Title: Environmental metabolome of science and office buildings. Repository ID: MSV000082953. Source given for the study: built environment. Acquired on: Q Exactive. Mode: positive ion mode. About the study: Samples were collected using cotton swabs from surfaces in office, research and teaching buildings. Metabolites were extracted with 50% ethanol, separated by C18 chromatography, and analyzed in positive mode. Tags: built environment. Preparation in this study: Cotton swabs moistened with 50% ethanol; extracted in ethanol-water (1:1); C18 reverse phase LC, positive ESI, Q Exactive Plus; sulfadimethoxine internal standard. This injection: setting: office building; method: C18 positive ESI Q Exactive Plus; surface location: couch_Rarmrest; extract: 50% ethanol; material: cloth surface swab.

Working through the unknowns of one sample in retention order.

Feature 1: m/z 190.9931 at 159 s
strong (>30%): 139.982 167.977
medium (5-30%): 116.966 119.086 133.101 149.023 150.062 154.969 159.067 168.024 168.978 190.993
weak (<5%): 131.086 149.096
Reads as inorganic or metal-containing ion. (p = 0.80)

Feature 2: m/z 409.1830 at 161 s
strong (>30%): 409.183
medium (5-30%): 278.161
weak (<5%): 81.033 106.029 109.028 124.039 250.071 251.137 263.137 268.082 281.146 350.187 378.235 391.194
Ion formula C16H34KO9+; adduct and structure open. Another ion of the same compound would help confirm this.

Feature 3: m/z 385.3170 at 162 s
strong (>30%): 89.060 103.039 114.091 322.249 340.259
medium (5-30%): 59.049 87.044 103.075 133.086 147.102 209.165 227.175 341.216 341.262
Mass differences fit C2H7N to 340.259. Fragments with one fitting formula: 147.102 C7H15O3+, 133.086 C6H13O3+, 114.091 C6H12NO+, 103.075 C5H11O2+, 103.039 C4H7O3+, 89.060 C4H9O2+, 87.044 C4H7O2+, 59.049 C3H7O+. Often a marker: 133.086 (polyethylene glycol unit), 89.060 (polyethylene glycol unit); isomers are possible.

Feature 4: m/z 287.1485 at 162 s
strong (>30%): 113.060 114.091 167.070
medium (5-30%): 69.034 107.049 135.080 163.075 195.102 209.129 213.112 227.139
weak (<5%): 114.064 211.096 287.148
C14H23O6+; most likely C14H22O6 as [M+H]+. No structure assigned. A better scan would help confirm this. (p = 0.78).
Fragment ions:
  69.034 = C4H5O+
  107.049 = C7H7O+
  113.060 = C6H9O2+
  135.080 = C9H11O+
  167.070 = C9H11O3+
  195.102 = C11H15O3+ loss of C3H8O3
  211.096 = C11H15O4+ loss of C3H8O2
  213.112 = C11H17O4+ loss of C3H6O2
  287.148 = precursor
Structure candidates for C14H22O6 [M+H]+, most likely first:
  C=C(C)C(=O)OCCOCCOCCOC(=O)C(=C)C, p=0.38
  something else, p=0.62

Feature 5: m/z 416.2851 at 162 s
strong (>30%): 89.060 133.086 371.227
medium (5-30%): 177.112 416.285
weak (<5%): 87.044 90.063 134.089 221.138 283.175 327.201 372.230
C18H42NO9+; most likely C18H38O9 as [M+NH4]+. No structure assigned. Likely class: Organooxygen compounds. (p = 0.84).
Fragment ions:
  87.044 = C4H7O2+
  89.060 = C4H9O2+
  133.086 = C6H13O3+
  177.112 = C8H17O4+
  221.138 = C10H21O5+
  283.175 = C12H27O7+
  371.227 = C16H35O9+ loss of C2H7N
  416.285 = precursor
Structure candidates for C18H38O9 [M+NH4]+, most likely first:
  3,6,9,12,15,18,21,24-octaoxahexacosan-1-ol, CCOCCOCCOCCOCCOCCOCCOCCOCCO, p=0.41
  something else, p=0.59

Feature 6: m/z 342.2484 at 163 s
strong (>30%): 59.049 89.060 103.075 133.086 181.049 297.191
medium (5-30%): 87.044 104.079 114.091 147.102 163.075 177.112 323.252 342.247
C15H36NO7+; most likely C15H32O7 as [M+NH4]+. No structure assigned. (p = 0.72).
Fragment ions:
  59.049 = C3H7O+
  87.044 = C4H7O2+
  89.060 = C4H9O2+
  103.075 = C5H11O2+
  133.086 = C6H13O3+
  147.102 = C7H15O3+
  163.075 = C10H11O2+
  177.112 = C8H17O4+
  297.191 = C13H29O7+ loss of C2H7N
  342.247 = precursor

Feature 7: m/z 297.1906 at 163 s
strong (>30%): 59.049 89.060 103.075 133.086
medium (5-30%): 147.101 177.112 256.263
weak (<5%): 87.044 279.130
[M+H]+ of C13H28O7, probably hexaethylene glycol monomethyl ether, COCCOCCOCCOCCOCCOCCO. Likely class: Organooxygen compounds. (p = 0.70).
Fragment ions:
  59.049 = C3H7O+
  89.060 = C4H9O2+
  103.075 = C5H11O2+ (piece *CCOCCOC)
  133.086 = C6H13O3+
  147.101 = C7H15O3+ (piece *CCOCCOCCOC)
  177.112 = C8H17O4+
Structure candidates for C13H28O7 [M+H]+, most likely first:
  hexaethylene glycol monomethyl ether, COCCOCCOCCOCCOCCOCCO, p=0.70
  something else, p=0.30

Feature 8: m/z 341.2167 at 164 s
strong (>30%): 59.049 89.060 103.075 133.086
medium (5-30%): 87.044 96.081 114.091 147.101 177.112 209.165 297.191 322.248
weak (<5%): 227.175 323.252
[M+H]+ of C15H32O8; best candidate, uncertain: COCCOCCOCCOCCOCCOCCOCCO. Likely class: Organooxygen compounds. (p = 0.63).
Fragment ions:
  59.049 = C3H7O+
  87.044 = C4H7O2+
  89.060 = C4H9O2+
  103.075 = C5H11O2+
  133.086 = C6H13O3+
  147.101 = C7H15O3+
  177.112 = C8H17O4+
  297.191 = C13H29O7+ loss of C2H4O
Structure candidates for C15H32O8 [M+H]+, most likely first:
  COCCOCCOCCOCCOCCOCCOCCO, p=0.63
  something else, p=0.37

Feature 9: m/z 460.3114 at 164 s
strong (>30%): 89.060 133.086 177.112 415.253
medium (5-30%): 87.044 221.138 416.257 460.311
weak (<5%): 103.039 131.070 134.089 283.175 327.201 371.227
[M+NH4]+ of C20H42O10; best candidate, uncertain: PEG-10EO, CCOCCOCCOCCOCCOCCOCCOCCOCCOCCO. Likely class: Organooxygen compounds. (p = 0.55).
Fragment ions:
  87.044 = C4H7O2+
  89.060 = C4H9O2+
  133.086 = C6H13O3+
  177.112 = C8H17O4+
  221.138 = C10H21O5+
  283.175 = C12H27O7+
  327.201 = C14H31O8+
  415.253 = C18H39O10+ loss of C2H7N
  460.311 = precursor
Structure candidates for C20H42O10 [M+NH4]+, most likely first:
  PEG-10EO, CCOCCOCCOCCOCCOCCOCCOCCOCCOCCO, p=0.55
  something else, p=0.45

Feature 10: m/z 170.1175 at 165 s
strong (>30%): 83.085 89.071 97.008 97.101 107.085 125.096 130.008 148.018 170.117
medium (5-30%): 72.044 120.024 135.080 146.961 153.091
Ion formula C9H16NO2+; adduct and structure open. (p = 1.00).
Fragment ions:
  72.044 = C3H6NO+ loss of C6H10O
  83.085 = C6H11+ loss of C3H5NO2
  97.101 = C7H13+ loss of C2H3NO2
  107.085 = C8H11+ loss of CH5NO2
  125.096 = C8H13O+ loss of CH3NO
  135.080 = C9H11O+ loss of H2O + NH3
  153.091 = C9H13O2+ loss of NH3
  170.117 = precursor

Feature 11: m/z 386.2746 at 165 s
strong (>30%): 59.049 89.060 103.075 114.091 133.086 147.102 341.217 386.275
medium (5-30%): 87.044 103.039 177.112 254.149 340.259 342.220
Ion formula probably C17H40NO8+. (p = 0.59).
Fragment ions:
  59.049 = C3H7O+
  87.044 = C4H7O2+
  89.060 = C4H9O2+
  103.039 = C4H7O3+
  103.075 = C5H11O2+
  133.086 = C6H13O3+
  147.102 = C7H15O3+
  177.112 = C8H17O4+
  341.217 = C15H33O8+ loss of C2H7N
  386.275 = precursor

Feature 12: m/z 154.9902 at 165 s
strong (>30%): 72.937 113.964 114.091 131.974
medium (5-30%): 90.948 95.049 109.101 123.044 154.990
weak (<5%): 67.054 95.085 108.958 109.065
Reads as iron adduct ion (FeC4H7N2O+). (p = 0.93)

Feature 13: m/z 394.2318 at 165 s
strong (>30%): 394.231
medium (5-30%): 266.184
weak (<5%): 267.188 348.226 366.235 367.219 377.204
Ion formula probably C18H33N3NaO5+. Another ion of the same compound would help confirm this. (p = 0.58).
Fragment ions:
  266.184 = C12H25N3NaO2+
  348.226 = C17H31N3NaO3+ loss of CH2O2
  367.219 = C17H32N2NaO5+ loss of HCN
  377.204 = C18H30N2NaO5+ loss of NH3
  394.231 = precursor

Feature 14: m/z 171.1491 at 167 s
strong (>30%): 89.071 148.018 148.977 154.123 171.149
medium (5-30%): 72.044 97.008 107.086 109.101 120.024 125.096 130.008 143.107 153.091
Ion formula C9H19N2O+; adduct and structure open. A better scan would help confirm this.

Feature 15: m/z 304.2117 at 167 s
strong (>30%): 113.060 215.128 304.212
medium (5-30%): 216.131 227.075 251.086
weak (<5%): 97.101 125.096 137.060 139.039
C15H30NO5+; most likely C15H26O5 as [M+NH4]+. No structure assigned. A better scan would help confirm this. (p = 0.78).
Fragment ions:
  113.060 = C6H9O2+
  139.039 = C7H7O3+
  215.128 = C11H19O4+ loss of C4H11NO
  304.212 = precursor
